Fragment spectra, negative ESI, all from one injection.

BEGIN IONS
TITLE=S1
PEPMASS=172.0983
53.0507 7
84.0821 45 C5H10N- loss of C3H4O3
85.0296 81 C4H5O2- loss of C4H9NO
154.0875 8 C8H12NO2- loss of H2O
172.0982 100 C8H14NO3- (precursor)
END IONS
Likely formula C8H15NO3 ([M-H]-, ion C8H14NO3-). RT 28.3 min. Collision energy 37.

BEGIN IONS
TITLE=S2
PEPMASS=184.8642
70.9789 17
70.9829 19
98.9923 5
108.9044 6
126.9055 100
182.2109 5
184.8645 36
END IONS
Reads as inorganic or metal-containing ion. RT 28.2 min. Collision energy 37.

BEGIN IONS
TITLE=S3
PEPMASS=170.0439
50.6590 5
71.9824 13
72.1718 6
78.7757 5
95.5412 6
102.0564 100 C4H8NO2- loss of CHNaO2
154.1636 5
END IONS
Tentative composition C5H9NNaO4-. This ion alone may not settle the call. RT 28.3 min. Collision energy 37.

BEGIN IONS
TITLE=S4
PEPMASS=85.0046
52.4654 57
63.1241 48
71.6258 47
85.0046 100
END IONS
Ion formula C2HN2O2-; adduct and structure open. This scan alone may not settle the call. Much of the strong signal is not assigned to this ion. RT 28.2 min. Collision energy 37.

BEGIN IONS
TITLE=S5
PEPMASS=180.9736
55.8696 37
112.9861 100 C2F3O2- loss of CHNaO2
117.9710 38
END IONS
Tentative composition C3HF3NaO4-. This ion alone may not settle the call. RT 28.2 min. Collision energy 37.

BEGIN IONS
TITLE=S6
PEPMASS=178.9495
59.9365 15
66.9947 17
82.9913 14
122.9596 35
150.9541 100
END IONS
Reads as inorganic or metal-containing ion. RT 28.3 min. Collision energy 37.

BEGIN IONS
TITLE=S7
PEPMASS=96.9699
58.4718 7
71.2090 46
75.8272 7
78.0081 7
78.9594 100 O3P- loss of H2O
80.2094 8
END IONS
Ion formula H2O4P-; adduct and structure open. Possibly formed in the source. RT 28.3 min. Collision energy 37.

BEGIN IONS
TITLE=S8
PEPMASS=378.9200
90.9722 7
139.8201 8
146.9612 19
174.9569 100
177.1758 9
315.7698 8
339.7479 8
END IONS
Reads as inorganic or metal-containing ion. RT 28.2 min. Collision energy 37.

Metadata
Sample origin: Mus musculus
Instrument: Thermo Q Exactive Plus Orbitrap
Material: primary hepatocytes
Genotype: wild type
Treatment: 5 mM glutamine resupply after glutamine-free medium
Time: 60 min after glutamine
Run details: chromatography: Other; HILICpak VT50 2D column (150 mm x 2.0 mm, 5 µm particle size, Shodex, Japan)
Title: GLS2KO vs WT mouse hepatocytes
Repository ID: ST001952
